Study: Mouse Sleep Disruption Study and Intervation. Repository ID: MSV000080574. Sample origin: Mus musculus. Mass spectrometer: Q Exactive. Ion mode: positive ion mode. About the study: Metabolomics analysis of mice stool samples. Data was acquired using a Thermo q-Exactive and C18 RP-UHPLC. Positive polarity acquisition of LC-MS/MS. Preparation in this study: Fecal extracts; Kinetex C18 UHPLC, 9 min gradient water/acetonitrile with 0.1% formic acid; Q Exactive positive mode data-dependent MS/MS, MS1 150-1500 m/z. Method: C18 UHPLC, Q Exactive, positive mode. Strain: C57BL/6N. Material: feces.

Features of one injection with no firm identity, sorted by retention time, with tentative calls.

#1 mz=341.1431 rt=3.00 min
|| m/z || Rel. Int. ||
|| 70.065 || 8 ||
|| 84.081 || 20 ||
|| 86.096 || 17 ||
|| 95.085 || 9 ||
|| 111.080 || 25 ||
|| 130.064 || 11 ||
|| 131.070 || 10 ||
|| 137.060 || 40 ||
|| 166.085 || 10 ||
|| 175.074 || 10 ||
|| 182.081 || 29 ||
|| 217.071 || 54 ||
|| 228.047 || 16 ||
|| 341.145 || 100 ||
Small ions: 130.064 C9H8N+, 86.096 C5H12N+, 84.081 C5H10N+. Commonly read as 130.064 (indole methylene), 86.096 (leucine or isoleucine immonium), 84.081 (lysine or pipecolate immonium), though other structures fit.

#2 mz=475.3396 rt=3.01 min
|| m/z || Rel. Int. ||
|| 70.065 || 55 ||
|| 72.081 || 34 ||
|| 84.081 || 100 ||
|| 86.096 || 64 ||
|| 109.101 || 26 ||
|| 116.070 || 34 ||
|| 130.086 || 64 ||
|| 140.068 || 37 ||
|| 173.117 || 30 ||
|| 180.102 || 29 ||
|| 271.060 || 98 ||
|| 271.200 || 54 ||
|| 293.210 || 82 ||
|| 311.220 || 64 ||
Small ions: 86.096 C5H12N+, 84.081 C5H10N+, 70.065 C4H8N+. Commonly read as 86.096 (leucine or isoleucine immonium), 84.081 (lysine or pipecolate immonium), 70.065 (proline immonium), though other structures fit.

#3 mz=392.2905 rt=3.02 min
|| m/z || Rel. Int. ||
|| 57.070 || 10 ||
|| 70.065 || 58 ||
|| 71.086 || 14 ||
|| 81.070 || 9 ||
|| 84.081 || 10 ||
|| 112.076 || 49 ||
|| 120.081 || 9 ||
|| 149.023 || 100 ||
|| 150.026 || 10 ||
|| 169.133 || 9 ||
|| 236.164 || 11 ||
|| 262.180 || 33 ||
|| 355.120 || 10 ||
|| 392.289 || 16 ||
Small ions: 84.081 C5H10N+, 71.086 C5H11+, 70.065 C4H8N+. Commonly read as 70.065 (proline immonium), though other structures fit.

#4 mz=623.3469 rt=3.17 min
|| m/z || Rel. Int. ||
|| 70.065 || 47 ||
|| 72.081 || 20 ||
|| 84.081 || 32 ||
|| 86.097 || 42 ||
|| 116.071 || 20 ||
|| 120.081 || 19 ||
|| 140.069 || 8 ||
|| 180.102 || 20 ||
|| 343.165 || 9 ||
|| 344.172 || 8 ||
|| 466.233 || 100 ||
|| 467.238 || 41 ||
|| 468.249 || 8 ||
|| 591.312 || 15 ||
Small ions: 86.097 C5H12N+, 84.081 C5H10N+, 70.065 C4H8N+. Commonly read as 86.097 (leucine or isoleucine immonium), 84.081 (lysine or pipecolate immonium), 70.065 (proline immonium), though other structures fit.

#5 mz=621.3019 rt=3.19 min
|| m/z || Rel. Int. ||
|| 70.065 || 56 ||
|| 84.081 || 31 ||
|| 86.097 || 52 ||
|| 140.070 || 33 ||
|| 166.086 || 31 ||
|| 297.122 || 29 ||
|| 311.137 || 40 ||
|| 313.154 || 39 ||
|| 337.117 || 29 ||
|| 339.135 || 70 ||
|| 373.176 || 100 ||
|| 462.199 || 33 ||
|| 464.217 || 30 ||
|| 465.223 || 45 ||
Ranked ion formulas (unconfirmed): C31H45N2O11+ (100% of fragment height). Small ions: 86.097 C5H12N+, 84.081 C5H10N+, 70.065 C4H8N+. Commonly read as 86.097 (leucine or isoleucine immonium), 84.081 (lysine or pipecolate immonium), 70.065 (proline immonium), though other structures fit.

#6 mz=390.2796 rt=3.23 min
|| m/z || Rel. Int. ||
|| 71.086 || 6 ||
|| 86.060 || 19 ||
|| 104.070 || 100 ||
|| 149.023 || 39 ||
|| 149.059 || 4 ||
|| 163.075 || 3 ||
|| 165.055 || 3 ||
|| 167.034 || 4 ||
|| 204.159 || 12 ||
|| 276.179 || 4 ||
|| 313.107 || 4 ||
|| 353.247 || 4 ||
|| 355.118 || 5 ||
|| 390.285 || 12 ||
Small ions: 104.070 C4H10NO2+, 86.060 C4H8NO+, 71.086 C5H11+.

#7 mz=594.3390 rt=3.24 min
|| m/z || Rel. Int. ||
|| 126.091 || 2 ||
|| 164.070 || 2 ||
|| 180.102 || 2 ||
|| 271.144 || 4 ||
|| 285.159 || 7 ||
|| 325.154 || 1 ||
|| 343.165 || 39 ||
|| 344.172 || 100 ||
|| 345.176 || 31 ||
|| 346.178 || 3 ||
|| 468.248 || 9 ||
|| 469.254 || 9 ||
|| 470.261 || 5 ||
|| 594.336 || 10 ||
Ranked ion formulas (unconfirmed): C28H53NO10P+ (97% of fragment height).

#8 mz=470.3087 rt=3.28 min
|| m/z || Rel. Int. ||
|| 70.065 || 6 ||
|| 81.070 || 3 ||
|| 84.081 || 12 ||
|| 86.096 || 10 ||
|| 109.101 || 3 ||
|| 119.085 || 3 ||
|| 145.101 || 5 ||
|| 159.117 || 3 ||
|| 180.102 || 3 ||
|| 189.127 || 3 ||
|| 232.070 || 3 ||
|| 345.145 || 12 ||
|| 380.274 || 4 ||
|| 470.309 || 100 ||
Small ions: 86.096 C5H12N+, 84.081 C5H10N+, 70.065 C4H8N+. Commonly read as 86.096 (leucine or isoleucine immonium), 84.081 (lysine or pipecolate immonium), 70.065 (proline immonium), though other structures fit.

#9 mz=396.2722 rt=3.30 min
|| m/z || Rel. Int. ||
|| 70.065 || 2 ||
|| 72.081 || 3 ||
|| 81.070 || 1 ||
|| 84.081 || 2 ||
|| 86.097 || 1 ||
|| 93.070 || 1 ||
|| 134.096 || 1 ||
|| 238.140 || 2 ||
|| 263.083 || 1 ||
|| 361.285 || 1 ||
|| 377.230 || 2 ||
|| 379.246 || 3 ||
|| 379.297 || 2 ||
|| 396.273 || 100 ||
Tentative composition C20H39NNaO5+. This ion alone may not settle the call.

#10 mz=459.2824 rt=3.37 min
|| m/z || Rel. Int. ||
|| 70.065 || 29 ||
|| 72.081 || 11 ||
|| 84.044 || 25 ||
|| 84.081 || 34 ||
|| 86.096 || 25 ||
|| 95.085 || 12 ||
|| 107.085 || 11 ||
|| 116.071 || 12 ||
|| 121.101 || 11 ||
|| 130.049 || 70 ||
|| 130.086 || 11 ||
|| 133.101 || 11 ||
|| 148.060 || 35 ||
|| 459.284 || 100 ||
Small ions: 130.049 C5H8NO3+, 84.081 C5H10N+, 70.065 C4H8N+. Commonly read as 84.081 (lysine or pipecolate immonium), 70.065 (proline immonium), though other structures fit.

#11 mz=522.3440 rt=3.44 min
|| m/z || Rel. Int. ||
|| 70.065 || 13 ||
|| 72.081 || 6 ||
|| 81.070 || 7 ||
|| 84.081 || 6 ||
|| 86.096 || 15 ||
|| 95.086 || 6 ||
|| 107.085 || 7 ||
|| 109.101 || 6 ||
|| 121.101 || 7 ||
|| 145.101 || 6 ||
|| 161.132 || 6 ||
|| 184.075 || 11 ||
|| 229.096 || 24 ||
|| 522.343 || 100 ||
Small ions: 107.085 C8H11+, 86.096 C5H12N+, 70.065 C4H8N+. Commonly read as 70.065 (proline immonium), though other structures fit.

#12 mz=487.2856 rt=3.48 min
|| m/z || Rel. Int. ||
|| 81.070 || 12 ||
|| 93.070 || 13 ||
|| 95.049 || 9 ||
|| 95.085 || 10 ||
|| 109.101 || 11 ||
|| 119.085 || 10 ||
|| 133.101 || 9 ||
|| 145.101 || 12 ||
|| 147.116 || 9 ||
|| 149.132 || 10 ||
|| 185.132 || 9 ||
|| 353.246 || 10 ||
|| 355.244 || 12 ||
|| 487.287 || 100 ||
Precursor loses C5H8O4 to 355.244. Small ions: 145.101 C11H13+, 93.070 C7H9+, 81.070 C6H9+.

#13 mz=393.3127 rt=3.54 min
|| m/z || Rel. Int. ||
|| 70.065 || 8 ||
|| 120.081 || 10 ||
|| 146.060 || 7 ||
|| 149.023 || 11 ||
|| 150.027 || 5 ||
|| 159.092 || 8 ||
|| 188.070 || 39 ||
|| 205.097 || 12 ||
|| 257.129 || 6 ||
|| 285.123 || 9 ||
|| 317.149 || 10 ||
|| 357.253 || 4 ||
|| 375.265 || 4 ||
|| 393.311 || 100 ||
Tentative composition C23H41N2O3+. This scan alone may not settle the call.

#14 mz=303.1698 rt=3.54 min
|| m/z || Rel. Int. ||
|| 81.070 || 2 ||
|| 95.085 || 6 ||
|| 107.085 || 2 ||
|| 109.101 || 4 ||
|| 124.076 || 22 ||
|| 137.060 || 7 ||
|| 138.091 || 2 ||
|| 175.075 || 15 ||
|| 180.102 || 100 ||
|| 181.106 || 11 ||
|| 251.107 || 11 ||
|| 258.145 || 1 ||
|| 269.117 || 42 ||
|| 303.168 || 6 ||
Tentative composition C17H23N2O3+. May be an in-source fragment.

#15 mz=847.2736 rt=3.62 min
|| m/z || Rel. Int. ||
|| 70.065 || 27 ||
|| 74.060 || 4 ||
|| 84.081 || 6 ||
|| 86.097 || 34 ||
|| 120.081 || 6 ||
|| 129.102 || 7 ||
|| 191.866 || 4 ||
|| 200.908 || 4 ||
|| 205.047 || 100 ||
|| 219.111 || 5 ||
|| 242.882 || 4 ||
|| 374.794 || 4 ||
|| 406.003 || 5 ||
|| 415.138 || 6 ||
Small ions: 120.081 C8H10N+, 86.097 C5H12N+, 70.065 C4H8N+. Commonly read as 86.097 (leucine or isoleucine immonium), 70.065 (proline immonium), though other structures fit.

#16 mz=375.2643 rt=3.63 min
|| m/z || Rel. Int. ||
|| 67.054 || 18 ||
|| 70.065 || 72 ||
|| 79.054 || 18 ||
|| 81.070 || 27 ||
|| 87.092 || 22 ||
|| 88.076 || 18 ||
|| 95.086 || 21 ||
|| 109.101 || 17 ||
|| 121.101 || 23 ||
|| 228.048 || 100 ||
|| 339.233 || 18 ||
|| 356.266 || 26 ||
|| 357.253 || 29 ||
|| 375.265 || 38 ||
Composition C22H35N2O3+; not identified further. This scan alone may not settle the call.

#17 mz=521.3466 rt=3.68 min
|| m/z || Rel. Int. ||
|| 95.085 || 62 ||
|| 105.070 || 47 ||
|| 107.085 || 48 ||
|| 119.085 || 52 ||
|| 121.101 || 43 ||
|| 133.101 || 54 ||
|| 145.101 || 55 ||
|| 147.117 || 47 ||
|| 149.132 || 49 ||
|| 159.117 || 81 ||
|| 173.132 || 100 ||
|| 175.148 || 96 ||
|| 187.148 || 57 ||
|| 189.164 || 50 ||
Small ions: 173.132 C13H17+, 159.117 C12H15+, 95.085 C7H11+.

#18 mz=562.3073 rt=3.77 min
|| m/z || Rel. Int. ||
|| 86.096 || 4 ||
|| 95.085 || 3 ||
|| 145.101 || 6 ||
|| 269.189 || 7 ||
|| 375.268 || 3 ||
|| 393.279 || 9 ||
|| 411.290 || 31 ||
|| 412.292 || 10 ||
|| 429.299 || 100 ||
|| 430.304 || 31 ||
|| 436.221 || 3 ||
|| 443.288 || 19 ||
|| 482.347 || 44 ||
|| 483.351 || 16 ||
Tentative composition C27H48NO9S+.

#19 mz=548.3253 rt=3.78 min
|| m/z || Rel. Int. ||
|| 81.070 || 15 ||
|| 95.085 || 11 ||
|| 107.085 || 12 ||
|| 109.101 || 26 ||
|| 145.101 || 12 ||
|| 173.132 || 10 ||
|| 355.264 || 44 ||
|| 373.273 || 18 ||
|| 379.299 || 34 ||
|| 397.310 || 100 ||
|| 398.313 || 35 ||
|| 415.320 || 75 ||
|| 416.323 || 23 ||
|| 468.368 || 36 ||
Tentative composition C27H50NO8S+.

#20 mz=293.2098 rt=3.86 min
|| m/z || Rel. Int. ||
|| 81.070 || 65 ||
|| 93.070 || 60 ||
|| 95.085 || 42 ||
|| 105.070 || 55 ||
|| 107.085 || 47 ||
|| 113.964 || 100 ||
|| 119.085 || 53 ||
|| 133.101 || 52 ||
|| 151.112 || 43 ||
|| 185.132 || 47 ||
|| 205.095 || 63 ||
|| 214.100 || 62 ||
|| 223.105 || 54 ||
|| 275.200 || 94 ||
Composition C18H29O3+; not identified further.

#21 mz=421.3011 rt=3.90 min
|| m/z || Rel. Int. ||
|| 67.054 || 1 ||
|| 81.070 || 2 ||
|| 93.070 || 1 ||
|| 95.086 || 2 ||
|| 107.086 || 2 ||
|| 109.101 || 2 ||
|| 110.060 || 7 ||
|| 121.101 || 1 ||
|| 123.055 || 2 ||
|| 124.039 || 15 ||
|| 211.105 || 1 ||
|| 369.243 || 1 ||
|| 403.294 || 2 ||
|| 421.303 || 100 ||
Ion C22H42N2NaO4+, likely [M+Na]+ of C22H42N2O4; structure open. This ion alone may not settle the call.

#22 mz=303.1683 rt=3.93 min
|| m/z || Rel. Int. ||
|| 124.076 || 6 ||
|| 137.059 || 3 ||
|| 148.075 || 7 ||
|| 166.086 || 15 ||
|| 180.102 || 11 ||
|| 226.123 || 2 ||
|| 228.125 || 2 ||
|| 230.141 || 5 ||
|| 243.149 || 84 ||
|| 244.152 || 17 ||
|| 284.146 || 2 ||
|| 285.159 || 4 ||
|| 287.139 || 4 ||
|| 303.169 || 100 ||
Tentatively CCC1=C(C)C(=O)NC1=Cc1[nH]c(C)c(CCC(=O)O)c1C or a related isomer (C17H22N2O3, [M+H]+). Likely class: Tetrapyrroles and derivatives.
Possible structures for C17H22N2O3 [M+H]+ (probability): 0.29 CCC1=C(C)C(=O)NC1=Cc1[nH]c(C)c(CCC(=O)O)c1C | 0.05 CCC1=C(CC)C(=Cc2[nH]cc(CCC(=O)O)c2C)NC1=O | 0.04 CCC1=C(C)C(=O)NC1=Cc1cc(C)c(CCCC(=O)O)[nH]1 | 0.62 none of these

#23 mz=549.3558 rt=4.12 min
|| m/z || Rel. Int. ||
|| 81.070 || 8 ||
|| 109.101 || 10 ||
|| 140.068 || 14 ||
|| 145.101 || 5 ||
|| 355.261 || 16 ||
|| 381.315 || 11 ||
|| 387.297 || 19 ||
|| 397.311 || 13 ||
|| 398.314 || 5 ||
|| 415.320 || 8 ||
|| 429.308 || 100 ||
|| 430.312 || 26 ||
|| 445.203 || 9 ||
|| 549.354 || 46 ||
Small ions: 109.101 C8H13+, 81.070 C6H9+.

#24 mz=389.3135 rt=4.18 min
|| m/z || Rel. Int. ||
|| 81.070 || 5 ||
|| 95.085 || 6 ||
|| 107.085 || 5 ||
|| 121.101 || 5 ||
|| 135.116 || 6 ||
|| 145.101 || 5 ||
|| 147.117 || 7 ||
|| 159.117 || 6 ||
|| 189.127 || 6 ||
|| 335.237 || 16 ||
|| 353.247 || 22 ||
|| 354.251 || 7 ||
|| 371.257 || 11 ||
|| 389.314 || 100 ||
Tentative composition C22H42N2NaO2+. This ion alone may not settle the call.

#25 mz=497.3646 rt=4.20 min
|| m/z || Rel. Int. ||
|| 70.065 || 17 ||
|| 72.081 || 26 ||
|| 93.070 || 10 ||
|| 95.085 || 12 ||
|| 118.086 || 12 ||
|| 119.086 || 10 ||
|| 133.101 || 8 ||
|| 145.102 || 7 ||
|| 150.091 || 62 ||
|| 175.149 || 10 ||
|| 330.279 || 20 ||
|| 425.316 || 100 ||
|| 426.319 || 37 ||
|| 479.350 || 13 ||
Small ions: 95.085 C7H11+, 72.081 C4H10N+, 70.065 C4H8N+. Commonly read as 70.065 (proline immonium), though other structures fit.

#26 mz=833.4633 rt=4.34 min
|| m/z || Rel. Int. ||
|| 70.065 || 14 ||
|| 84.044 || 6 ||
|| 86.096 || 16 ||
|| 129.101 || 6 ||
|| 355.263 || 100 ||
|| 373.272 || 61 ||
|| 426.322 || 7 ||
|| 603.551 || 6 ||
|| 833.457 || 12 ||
Small ions: 86.096 C5H12N+, 84.044 C4H6NO+, 70.065 C4H8N+. Commonly read as 86.096 (leucine or isoleucine immonium), though other structures fit.

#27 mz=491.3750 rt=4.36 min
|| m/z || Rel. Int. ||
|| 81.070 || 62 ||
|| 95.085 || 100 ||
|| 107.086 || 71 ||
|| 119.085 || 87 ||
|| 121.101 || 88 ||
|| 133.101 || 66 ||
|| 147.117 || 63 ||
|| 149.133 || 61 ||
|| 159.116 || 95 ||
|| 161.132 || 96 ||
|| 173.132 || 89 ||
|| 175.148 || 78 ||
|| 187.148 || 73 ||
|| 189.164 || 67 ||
Ion C30H51O5+, likely [M+H]+ of C30H50O5; structure open. Likely class: Prenol lipids.

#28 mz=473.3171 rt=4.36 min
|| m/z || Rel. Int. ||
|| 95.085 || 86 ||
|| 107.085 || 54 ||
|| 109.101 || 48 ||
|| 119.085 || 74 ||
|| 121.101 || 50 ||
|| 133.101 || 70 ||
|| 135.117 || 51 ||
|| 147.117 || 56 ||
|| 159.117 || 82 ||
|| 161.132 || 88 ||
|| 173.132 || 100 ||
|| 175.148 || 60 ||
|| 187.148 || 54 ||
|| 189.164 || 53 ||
Ranked ion formulas (unconfirmed): C31H41N2O2+ (100% of fragment height). Small ions: 173.132 C13H17+, 161.132 C12H17+, 95.085 C7H11+.

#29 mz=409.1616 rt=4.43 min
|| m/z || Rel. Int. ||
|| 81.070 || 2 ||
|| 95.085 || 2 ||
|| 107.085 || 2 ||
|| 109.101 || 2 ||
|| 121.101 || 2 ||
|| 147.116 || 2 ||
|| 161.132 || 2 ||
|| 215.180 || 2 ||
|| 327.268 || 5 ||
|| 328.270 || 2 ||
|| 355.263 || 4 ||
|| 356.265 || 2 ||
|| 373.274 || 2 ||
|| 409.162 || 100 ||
Ion C22H26NaO6+, likely [M+Na]+ of C22H26O6; structure open. This ion alone may not settle the call.
